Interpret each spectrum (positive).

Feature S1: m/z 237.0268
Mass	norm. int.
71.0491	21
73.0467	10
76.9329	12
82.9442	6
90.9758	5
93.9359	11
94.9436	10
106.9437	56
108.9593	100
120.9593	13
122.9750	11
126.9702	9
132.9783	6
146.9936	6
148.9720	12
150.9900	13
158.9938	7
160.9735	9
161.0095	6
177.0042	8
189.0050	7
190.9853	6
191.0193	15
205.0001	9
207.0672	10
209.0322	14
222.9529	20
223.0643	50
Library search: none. Formula: undetermined. Low-mass fragments fit 71.0491 C4H7O+. The spectrum may be mixed. Retention 1141 s. CE 32.

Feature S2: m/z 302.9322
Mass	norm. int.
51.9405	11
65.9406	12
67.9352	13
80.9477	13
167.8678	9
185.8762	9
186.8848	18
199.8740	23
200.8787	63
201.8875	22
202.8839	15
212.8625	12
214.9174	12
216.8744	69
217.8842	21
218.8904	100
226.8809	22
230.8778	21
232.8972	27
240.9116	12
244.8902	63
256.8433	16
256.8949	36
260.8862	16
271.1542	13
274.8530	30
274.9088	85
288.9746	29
Likely inorganic or metal-containing ion. Confidence 0.80. The spectrum may be mixed. Retention 1141 s. CE 32.

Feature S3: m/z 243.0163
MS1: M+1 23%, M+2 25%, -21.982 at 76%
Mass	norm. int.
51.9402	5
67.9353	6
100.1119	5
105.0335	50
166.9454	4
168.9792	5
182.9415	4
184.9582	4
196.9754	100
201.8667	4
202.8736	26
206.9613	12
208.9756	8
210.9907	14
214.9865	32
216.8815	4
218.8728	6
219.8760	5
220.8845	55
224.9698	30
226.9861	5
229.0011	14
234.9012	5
Likely inorganic or metal-containing ion. Confidence 0.80. Retention 1141 s. CE 32.

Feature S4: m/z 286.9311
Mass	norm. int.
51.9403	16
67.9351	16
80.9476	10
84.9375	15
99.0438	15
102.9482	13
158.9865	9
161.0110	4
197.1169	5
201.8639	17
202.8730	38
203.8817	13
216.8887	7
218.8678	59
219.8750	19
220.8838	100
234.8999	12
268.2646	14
Likely inorganic or metal-containing ion. Confidence 0.80. Retention 1142 s. CE 32.

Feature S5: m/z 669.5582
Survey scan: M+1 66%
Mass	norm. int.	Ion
95.0858	19	C7H11+
131.1023	16
283.2643	26	C18H35O2+
301.2136	100	C18H30NaO2+
369.1773	19
421.8331	16
Ion C45H74NaO2+, likely [M+Na]+ of C45H74O2; structure open. Class: Steroids and steroid derivatives. This scan alone may not settle the call. Confidence 0.89. Retention 1144 s. CE 32.

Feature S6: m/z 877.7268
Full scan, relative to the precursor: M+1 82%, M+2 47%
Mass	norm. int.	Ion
67.0545	3	C5H7+
69.0699	2	C5H9+
71.0856	3	C5H11+
79.0546	1	C6H7+
81.0704	3	C6H9+
83.0855	2	C6H11+
85.1011	2	C6H13+
91.0542	1	C7H7+
93.0701	2	C7H9+
95.0856	5	C7H11+
97.1014	1	C7H13+
105.0699	1	C8H9+
107.0858	1	C8H11+
109.1014	3	C8H13+
119.0860	1	C9H11+
123.1177	2	C9H15+
133.1020	1	C10H13+
239.2376	2	C16H31O+
313.2738	4	C19H37O3+
327.2289	2
551.5036	5	C35H67O4+
573.4875	6	C37H65O4+
577.5212	1	C37H69O4+
595.4752	2
597.4822	1
599.4988	6
621.4864	13	C41H65O4+
877.7272	100	precursor
Best ion formula, uncertain: C57H97O6+. Retention 1142 s. CE 32.

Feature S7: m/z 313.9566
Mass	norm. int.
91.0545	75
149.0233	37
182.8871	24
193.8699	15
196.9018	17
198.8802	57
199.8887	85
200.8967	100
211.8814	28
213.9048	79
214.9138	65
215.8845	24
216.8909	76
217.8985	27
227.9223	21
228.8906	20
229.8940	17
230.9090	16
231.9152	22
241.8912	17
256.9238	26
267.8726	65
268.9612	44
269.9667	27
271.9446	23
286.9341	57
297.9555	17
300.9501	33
Likely inorganic or metal-containing ion. Confidence 0.80. Retention 1143 s. CE 32.

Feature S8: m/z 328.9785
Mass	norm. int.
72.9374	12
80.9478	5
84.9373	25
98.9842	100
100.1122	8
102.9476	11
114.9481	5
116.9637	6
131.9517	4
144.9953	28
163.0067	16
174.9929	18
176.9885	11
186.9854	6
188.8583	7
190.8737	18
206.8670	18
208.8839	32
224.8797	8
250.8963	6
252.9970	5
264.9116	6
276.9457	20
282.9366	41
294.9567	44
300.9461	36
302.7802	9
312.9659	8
Likely inorganic or metal-containing ion. Confidence 0.80. Retention 1142 s. CE 32.

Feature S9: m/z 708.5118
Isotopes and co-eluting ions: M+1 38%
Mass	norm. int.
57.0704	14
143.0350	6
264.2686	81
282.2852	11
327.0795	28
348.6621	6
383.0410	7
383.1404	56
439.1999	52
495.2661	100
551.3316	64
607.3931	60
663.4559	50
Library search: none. Formula: undetermined. Mass differences fit C2H7N to 663.4559. Low-mass fragments fit 57.0704 C4H9+. Retention 1142 s. CE 32.

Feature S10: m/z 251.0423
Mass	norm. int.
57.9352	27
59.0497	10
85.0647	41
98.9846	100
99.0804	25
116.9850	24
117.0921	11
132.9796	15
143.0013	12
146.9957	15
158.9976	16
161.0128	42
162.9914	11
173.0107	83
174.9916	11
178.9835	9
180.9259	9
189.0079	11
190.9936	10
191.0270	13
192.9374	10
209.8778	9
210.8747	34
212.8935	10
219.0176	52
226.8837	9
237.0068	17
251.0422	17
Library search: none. Formula: undetermined. Low-mass fragments fit 99.0804 C6H11O+, 85.0647 C5H9O+, 59.0497 C3H7O+. The spectrum may be mixed. Retention 1141 s. CE 32.

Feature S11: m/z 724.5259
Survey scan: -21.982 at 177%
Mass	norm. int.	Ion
57.0700	5	C4H9+
60.0811	33	C3H10N+
67.0544	11	C5H7+
69.0336	6	C4H5O+
69.0700	10	C5H9+
79.0544	5	C6H7+
81.0699	15	C6H9+
83.0853	11	C6H11+
93.0701	8	C7H9+
95.0858	19	C7H11+
97.0648	9	C6H9O+
97.1013	8	C7H13+
107.0857	10	C8H11+
109.1013	11	C8H13+
120.9660	78
121.1007	12	C9H13+
135.1169	12	C10H15+
145.9973	13	C2H6NNaO3P+
164.0083	100	C2H8NNaO4P+
176.9912	7
279.2670	24	C17H36NaO+
386.2425	6	C18H38NNaO4P+
441.2389	13	C21H39NaO6P+
550.0714	5
561.5198	10
583.5209	9
681.4818	45	C37H71NaO7P+ (C2H5N lost)
724.5270	50	precursor
Ion C39H76NNaO7P+, likely [M+Na]+ of C39H76NO7P; structure open. Confidence 0.87. Retention 1141 s. CE 32.

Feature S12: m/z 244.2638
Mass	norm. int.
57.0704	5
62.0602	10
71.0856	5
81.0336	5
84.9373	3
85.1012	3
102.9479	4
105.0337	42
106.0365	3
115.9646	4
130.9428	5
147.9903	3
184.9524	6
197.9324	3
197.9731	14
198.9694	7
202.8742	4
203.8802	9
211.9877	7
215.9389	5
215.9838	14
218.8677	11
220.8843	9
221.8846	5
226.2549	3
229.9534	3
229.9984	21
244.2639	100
Ion C15H34NO+, likely [M+H]+ of C15H33NO; structure open. The spectrum may be mixed. Retention 1144 s. CE 32.

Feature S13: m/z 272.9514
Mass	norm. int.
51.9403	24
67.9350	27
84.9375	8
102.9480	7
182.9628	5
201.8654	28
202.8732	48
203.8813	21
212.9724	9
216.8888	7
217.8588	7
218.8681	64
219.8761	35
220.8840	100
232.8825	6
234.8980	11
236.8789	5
Likely inorganic or metal-containing ion. Confidence 0.80. The spectrum may be mixed. Retention 1143 s. CE 32.

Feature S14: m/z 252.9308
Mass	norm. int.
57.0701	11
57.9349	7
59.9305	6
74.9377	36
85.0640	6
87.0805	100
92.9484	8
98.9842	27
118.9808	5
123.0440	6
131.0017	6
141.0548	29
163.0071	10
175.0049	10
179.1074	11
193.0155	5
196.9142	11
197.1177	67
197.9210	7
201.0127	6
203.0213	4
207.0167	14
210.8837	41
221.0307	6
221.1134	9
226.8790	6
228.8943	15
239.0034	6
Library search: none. Formula: undetermined. Mass differences fit C3H6 to 210.8837. The spectrum may be mixed. Retention 1144 s. CE 32.

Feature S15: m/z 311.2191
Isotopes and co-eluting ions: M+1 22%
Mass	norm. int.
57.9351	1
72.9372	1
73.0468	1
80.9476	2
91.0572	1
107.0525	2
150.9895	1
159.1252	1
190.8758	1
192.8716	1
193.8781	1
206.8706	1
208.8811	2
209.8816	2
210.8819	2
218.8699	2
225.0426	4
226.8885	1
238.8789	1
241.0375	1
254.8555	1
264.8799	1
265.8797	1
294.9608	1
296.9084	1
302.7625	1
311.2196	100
Likely magnesium adduct ion: MgC18H32ONa+. This scan alone may not settle the call. Confidence 0.95. Retention 1143 s. CE 32.

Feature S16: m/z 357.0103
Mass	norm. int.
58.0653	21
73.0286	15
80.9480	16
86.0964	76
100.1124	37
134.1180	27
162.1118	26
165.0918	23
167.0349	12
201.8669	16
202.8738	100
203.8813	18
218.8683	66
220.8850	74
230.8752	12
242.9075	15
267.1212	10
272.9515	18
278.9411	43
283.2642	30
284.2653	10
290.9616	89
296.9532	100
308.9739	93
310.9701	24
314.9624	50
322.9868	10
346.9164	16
Likely inorganic or metal-containing ion. Confidence 0.80. Retention 1142 s. CE 32.

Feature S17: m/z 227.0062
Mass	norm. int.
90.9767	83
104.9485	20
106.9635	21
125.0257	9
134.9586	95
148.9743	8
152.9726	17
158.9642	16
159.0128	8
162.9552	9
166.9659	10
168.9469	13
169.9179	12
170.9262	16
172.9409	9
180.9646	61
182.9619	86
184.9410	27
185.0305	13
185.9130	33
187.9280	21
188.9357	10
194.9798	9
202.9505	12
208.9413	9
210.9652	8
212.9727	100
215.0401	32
Likely inorganic or metal-containing ion. Confidence 0.80. The spectrum may be mixed. Retention 1142 s. CE 32.

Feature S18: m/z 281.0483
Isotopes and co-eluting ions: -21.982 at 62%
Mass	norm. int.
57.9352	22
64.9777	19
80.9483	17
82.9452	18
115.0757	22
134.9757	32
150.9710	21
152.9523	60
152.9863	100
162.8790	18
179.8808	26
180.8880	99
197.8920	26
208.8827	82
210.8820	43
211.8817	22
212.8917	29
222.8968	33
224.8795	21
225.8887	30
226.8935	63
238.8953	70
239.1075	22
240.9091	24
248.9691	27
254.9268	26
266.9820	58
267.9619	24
Likely inorganic or metal-containing ion. Confidence 0.80. Retention 1141 s. CE 32.

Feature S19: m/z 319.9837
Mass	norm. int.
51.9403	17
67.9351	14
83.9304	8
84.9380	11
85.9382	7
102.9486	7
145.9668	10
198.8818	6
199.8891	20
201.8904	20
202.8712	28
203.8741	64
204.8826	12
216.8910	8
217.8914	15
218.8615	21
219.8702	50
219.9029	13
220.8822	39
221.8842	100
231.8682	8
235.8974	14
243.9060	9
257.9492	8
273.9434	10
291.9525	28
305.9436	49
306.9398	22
Likely inorganic or metal-containing ion. Confidence 0.80. Retention 1141 s. CE 32.

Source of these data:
Organism: Homo sapiens
MS platform: Thermo Q Exactive HF-X Orbitrap
Preparation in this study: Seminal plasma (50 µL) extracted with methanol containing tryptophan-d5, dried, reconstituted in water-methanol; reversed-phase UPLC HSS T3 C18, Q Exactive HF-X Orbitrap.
Birth outcome: Not-live birth
Clinical group: low semen quality
Material: seminal plasma
This injection: chromatography: Reversed phase; Acquity UPLC HSS T3 C18 (100 x 2.1mm, 1.8um); seminal quality: LSQ
Project: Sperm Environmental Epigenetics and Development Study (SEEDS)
